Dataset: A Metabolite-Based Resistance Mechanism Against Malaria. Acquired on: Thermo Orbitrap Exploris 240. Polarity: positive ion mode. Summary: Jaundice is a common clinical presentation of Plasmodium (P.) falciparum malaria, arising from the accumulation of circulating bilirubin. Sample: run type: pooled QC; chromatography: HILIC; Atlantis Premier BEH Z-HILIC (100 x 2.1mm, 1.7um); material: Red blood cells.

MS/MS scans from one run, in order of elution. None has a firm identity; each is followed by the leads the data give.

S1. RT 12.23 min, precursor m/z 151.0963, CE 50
42.0338 ... 0.418; 45.0335 ... 1.000 C2H5O+; 47.3651 ... 0.253; 49.8316 ... 0.254
[M+H]+ of C6H14O4; a weak lead is Triethylene glycol, OCCOCCOCCO or something close to it. (p = 0.52).
Ranked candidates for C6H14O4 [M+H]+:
- 45% Triethylene glycol, OCCOCCOCCO
- 55% other

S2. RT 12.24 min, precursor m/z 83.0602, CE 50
40.0807 ... 0.047; 42.0338 ... 1.000 C2H4N+ (C2H3N lost); 49.8437 ... 0.044; 76.9879 ... 0.041; 77.6805 ... 0.045; 83.0602 ... 0.380 C4H7N2+ (precursor)
Ion formula C4H7N2+; adduct and structure open. This scan alone may not settle the call. (p = 0.96)

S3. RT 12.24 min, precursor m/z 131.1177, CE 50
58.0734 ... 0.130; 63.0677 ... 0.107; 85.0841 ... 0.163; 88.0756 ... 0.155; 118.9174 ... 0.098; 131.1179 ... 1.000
Ion formula probably C6H15N2O+.

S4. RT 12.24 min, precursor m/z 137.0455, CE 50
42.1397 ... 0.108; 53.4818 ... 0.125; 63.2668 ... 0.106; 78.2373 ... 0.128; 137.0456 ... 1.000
Ion formula C5H5N4O+; adduct and structure open. This scan alone may not settle the call.

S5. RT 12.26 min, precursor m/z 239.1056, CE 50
77.0955 ... 0.166; 89.0599 ... 0.489 C4H9O2+; 94.8600 ... 0.153; 131.1180 ... 0.308 C6H15N2O+; 239.1056 ... 1.000 C8H19N2O4S+ (precursor)
Ion formula probably C8H19N2O4S+. (p = 0.60) The spectrum may be mixed.
Ranked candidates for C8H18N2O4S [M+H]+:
- 43% 4-(2-Hydroxyethyl)-1-piperazineethanesulfonic acid, O=S(=O)(O)CCN1CCN(CCO)CC1
- 57% other

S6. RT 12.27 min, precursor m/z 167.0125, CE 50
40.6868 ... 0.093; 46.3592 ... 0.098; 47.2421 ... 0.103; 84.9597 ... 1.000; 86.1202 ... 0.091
Reads as calcium adduct ion (CaC5H7N2O2+). This scan alone may not settle the call. (p = 0.87)

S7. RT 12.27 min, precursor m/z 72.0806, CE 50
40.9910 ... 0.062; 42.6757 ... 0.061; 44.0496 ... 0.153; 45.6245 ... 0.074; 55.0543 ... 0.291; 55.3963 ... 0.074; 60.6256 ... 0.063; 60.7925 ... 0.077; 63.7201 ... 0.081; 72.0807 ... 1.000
Ion C4H10N+, likely [M+H]+ of C4H9N; structure open.

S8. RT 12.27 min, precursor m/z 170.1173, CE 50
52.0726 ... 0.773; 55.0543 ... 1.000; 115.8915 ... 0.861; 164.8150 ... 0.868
Ion formula C9H16NO2+; adduct and structure open. Much of the strong signal is not assigned to this ion.
